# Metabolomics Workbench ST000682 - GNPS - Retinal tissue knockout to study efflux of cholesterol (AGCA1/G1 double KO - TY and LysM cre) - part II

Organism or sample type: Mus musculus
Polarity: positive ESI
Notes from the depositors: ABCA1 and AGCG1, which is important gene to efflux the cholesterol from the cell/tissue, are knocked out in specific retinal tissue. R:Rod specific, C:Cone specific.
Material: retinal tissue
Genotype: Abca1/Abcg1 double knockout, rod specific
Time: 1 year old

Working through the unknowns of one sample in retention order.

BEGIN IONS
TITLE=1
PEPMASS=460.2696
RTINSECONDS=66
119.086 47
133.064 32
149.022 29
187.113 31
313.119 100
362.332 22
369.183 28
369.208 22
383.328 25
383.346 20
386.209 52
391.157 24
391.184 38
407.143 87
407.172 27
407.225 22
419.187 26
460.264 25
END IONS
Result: Best ion formula, uncertain: C26H38NO6+. This scan alone may not settle the call. Much of the strong signal is not assigned to this ion.

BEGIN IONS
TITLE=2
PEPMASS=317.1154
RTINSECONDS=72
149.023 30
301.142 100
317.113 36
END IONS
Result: Composition C16H22KO4+; not identified further. This scan alone may not settle the call. Much of the strong signal is not assigned to this ion.

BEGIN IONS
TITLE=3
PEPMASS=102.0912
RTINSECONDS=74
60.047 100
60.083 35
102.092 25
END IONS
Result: Best ion formula, uncertain: C5H12NO+. Much of the strong signal is not assigned to this ion.

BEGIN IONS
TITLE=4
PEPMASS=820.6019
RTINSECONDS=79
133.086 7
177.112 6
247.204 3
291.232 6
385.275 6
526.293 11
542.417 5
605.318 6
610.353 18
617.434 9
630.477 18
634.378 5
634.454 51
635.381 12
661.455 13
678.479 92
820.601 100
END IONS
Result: Best ion formula, uncertain: C40H86NO15+. This spectrum alone may not be enough to confirm it.

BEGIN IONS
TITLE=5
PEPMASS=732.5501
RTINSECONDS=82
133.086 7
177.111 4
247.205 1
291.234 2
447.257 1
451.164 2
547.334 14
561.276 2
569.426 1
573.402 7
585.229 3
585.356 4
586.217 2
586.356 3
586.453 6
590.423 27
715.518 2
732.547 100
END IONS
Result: Best ion formula, uncertain: C36H78NO13+. This scan alone may not settle the call.

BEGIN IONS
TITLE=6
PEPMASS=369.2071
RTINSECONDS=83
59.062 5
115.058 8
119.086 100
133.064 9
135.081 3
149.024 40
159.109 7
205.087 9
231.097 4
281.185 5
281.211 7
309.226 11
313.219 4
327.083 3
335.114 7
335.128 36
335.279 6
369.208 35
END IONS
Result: Best ion formula, uncertain: C23H29O4+. (p = 0.81).
Peak assignments: 119.086 C9H11+; 133.064 C9H9O+; 149.024 C8H5O3+; 205.087 C12H13O3+; 369.208 C23H29O4+ (precursor)

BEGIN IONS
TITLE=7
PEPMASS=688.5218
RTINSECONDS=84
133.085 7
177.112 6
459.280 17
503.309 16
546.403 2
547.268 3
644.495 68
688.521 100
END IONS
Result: Best ion formula, uncertain: C34H74NO12+. This scan alone may not settle the call.

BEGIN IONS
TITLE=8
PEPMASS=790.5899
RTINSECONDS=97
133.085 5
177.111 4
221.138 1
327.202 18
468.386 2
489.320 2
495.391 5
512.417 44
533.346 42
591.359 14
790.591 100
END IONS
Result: Best ion formula, uncertain: C39H84NO14+. This spectrum alone may not be enough to confirm it.

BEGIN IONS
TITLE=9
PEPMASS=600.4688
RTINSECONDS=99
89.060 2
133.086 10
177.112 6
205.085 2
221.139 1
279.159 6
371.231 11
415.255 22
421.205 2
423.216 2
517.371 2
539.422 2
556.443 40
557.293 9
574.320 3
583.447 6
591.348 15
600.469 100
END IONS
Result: Composition C30H66NO10+; not identified further. This scan alone may not settle the call.

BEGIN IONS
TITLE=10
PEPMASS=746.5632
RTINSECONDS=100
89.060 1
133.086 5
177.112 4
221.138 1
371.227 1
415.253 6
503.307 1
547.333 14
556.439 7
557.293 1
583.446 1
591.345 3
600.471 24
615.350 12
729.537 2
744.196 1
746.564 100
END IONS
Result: Likely formula C37H76O13 ([M+NH4]+, ion C37H80NO13+).

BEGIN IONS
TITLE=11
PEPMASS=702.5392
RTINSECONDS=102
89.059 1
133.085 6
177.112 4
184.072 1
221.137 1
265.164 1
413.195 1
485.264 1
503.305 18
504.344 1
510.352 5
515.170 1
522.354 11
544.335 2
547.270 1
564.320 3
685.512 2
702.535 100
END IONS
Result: Best ion formula, uncertain: C35H76NO12+. (p = 0.61).
Chance of each structure for C35H72O12 [M+NH4]+: 17% CCCCCCCCCCCCCOCCOCCOCCOCCOCCOCCOCCOCCOCCOCCOCCO; 6% CCCCCCCCCCCC(C)OCCOCCOCCOCCOCCOCCOCCOCCOCCOCCOCCO (in silico); 77% something else
Peak assignments: 89.059 C4H9O2+; 133.085 C6H13O3+; 177.112 C8H17O4+; 221.137 C10H21O5+; 503.305 C22H47O12+; 685.512 C35H73O12+ (NH3 lost); 702.535 C35H76NO12+ (precursor)

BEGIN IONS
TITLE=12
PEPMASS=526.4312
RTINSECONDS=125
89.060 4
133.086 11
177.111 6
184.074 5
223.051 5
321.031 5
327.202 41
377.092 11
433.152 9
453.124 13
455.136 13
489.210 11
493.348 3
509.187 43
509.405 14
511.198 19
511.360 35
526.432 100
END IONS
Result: Likely formula C27H56O8 ([M+NH4]+, ion C27H60NO8+).

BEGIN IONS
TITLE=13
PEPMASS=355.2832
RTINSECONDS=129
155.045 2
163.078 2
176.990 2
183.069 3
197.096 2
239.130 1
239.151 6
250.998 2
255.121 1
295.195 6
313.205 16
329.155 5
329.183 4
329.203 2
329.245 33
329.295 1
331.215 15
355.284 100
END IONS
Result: Best ion formula, uncertain: C19H40NaO4+. This ion alone may not settle the call.

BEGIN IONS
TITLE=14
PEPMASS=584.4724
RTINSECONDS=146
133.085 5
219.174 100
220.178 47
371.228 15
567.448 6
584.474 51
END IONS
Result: Likely formula C30H62O9 ([M+NH4]+, ion C30H66NO9+). This scan alone may not settle the call. (p = 0.73).
Chance of each structure for C30H62O9 [M+NH4]+: 31% CCCCCCCCCCCCCCOCCOCCOCCOCCOCCOCCOCCOCCO; 3% CCCCCCCCCCCCC(C)OCCOCCOCCOCCOCCOCCOCCOCCO (in silico); 66% something else
Peak assignments: 133.085 C6H13O3+; 219.174 C15H23O+; 371.228 C16H35O9+; 567.448 C30H63O9+ (NH3 lost); 584.474 C30H66NO9+ (precursor)

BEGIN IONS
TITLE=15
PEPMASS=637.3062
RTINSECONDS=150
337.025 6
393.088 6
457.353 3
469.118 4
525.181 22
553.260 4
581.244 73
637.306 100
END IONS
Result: Best ion formula, uncertain: C33H51O8P2+. This ion alone may not settle the call. (p = 0.76).
Peak assignments: 393.088 C15H23O8P2+; 469.118 C21H27O8P2+; 525.181 C25H35O8P2+; 553.260 C32H43O4P2+ (CH8O4 lost); 581.244 C29H43O8P2+ (C4H8 lost); 637.306 C33H51O8P2+ (precursor)

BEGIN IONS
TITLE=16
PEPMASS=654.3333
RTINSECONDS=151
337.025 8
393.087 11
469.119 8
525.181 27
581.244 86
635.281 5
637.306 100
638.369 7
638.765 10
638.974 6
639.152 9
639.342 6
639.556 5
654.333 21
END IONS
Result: [M+NH4]+ of C33H50O8P2; best candidate, uncertain: CC(C)(C)c1ccc(OP2(=O)OCC3(CO2)COP(=O)(Oc2ccc(C(C)(C)C)cc2C(C)(C)C)OC3)c(C(C)(C)C)c1. (p = 0.62).
Chance of each structure for C33H50O8P2 [M+NH4]+: 62% CC(C)(C)c1ccc(OP2(=O)OCC3(CO2)COP(=O)(Oc2ccc(C(C)(C)C)cc2C(C)(C)C)OC3)c(C(C)(C)C)c1; 38% something else
Peak assignments: 393.087 C15H23O8P2+; 469.119 C21H27O8P2+; 525.181 C25H35O8P2+; 581.244 C29H43O8P2+ (C4H11N lost); 637.306 C33H51O8P2+ (NH3 lost); 654.333 C33H54NO8P2+ (precursor)

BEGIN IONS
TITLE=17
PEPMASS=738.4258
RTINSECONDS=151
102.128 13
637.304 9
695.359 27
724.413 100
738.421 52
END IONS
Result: By mass alone: 102.128 C6H16N+. Tentative formulas, best first: C35H64NO15+, score 0.11. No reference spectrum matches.

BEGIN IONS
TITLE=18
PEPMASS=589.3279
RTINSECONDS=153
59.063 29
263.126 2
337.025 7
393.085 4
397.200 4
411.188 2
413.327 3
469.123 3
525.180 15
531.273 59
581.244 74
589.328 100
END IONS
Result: Best ion formula, uncertain: C35H45N2O6+. This ion alone may not settle the call.

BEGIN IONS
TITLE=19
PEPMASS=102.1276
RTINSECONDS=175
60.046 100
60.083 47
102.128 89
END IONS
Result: Best ion formula, uncertain: C6H16N+. Much of the strong signal is not assigned to this ion.

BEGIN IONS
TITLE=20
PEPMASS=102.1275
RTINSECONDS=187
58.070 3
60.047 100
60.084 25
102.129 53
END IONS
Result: Best ion formula, uncertain: C6H16N+. Much of the strong signal is not assigned to this ion.

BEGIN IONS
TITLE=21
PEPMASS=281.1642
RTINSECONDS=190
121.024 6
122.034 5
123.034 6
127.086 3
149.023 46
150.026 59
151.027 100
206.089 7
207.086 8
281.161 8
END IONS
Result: Best ion formula, uncertain: C16H23O4+. What was isolated is the M+2 isotope of that ion.

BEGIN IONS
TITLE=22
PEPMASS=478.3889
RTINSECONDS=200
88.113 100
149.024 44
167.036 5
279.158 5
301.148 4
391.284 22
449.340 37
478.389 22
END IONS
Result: Best ion formula, uncertain: C29H52NO4+. (p = 0.50).
Peak assignments: 88.113 C5H14N+; 149.024 C8H5O3+; 279.158 C16H23O4+; 391.284 C24H39O4+ (C5H13N lost); 478.389 C29H52NO4+ (precursor)

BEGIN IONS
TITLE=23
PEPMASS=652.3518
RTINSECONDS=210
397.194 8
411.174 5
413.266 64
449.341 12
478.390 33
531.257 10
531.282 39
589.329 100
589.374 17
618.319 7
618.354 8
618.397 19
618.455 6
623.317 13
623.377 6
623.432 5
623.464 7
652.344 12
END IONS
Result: Tentative formulas, best first: C34H54NO9S+, score 0.13. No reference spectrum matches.

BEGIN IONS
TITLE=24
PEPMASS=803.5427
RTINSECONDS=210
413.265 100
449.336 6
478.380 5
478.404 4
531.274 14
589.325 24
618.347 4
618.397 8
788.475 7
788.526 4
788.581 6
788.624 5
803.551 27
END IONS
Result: Best ion formula, uncertain: C48H76NaO8+. (p = 0.53).
Peak assignments: 413.265 C24H38NaO4+; 449.336 C29H46NaO2+; 531.274 C31H40NaO6+; 803.551 C48H76NaO8+ (precursor)

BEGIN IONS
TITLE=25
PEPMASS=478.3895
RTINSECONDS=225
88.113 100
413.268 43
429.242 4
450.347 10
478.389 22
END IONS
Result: Composition C29H52NO4+; not identified further. This scan alone may not settle the call. (p = 0.93).
Peak assignments: 88.113 C5H14N+; 478.389 C29H52NO4+ (precursor)
